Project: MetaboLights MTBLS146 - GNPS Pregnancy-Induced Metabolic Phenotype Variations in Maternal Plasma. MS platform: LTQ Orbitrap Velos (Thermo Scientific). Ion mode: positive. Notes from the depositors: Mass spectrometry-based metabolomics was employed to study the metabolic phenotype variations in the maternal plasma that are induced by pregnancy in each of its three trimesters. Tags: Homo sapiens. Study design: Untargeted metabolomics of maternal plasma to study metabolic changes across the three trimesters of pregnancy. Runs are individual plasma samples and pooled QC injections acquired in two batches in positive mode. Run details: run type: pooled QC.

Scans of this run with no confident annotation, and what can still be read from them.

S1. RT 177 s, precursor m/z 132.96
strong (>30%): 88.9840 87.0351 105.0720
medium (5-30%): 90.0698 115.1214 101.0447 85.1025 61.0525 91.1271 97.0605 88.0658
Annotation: Reads as inorganic or metal-containing ion. A better scan would help confirm this.

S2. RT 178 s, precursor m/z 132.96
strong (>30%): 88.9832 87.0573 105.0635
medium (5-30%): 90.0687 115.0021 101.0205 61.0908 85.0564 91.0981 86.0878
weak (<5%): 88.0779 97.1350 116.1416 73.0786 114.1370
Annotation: Reads as inorganic or metal-containing ion. A better scan would help confirm this.

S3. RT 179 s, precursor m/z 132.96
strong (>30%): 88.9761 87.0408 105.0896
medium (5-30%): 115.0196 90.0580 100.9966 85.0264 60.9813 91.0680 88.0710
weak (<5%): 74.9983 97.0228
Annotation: Reads as inorganic or metal-containing ion. A better scan would help confirm this.

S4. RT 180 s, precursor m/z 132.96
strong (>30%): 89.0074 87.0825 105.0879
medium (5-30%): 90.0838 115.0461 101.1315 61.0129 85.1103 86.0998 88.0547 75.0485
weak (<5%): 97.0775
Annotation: Reads as inorganic or metal-containing ion. A better scan would help confirm this.

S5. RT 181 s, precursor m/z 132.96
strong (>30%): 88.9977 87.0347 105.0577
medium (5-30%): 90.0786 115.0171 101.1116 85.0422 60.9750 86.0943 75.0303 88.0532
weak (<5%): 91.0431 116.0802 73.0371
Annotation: Reads as inorganic or metal-containing ion. A better scan would help confirm this.

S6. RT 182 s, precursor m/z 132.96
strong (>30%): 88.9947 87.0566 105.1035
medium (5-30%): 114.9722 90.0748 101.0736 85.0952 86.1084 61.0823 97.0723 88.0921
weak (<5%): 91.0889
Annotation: Reads as inorganic or metal-containing ion. A better scan would help confirm this.

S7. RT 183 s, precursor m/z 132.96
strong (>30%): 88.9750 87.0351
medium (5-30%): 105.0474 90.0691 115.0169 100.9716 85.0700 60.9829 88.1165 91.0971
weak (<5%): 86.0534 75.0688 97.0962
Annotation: Reads as inorganic or metal-containing ion. A better scan would help confirm this.

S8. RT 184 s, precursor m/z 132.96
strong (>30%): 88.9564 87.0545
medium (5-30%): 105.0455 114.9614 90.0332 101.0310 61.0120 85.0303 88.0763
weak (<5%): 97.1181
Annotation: Reads as inorganic or metal-containing ion. A better scan would help confirm this.

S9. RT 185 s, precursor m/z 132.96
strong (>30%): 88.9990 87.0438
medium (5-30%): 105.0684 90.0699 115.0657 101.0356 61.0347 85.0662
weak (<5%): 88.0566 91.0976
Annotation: Reads as inorganic or metal-containing ion. A better scan would help confirm this.

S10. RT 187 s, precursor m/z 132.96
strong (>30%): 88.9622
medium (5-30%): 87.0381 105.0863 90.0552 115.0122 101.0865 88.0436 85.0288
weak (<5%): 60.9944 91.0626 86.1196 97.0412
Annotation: Reads as inorganic or metal-containing ion. A better scan would help confirm this.

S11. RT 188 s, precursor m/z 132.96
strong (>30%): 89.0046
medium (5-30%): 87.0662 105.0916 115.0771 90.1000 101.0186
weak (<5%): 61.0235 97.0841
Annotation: Reads as inorganic or metal-containing ion. A better scan would help confirm this.

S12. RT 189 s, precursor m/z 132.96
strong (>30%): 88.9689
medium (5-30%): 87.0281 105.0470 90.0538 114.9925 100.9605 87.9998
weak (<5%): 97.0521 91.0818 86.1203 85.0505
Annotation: Reads as inorganic or metal-containing ion. A better scan would help confirm this.

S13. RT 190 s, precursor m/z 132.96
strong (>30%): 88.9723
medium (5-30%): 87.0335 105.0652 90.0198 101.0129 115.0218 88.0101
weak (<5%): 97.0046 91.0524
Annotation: Reads as inorganic or metal-containing ion. A better scan would help confirm this.

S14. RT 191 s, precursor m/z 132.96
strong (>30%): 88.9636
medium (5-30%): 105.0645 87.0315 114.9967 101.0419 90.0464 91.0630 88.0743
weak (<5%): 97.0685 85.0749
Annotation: Reads as inorganic or metal-containing ion. A better scan would help confirm this.

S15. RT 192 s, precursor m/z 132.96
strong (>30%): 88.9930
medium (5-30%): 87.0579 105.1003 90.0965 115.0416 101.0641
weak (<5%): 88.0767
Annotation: Reads as inorganic or metal-containing ion. A better scan would help confirm this.
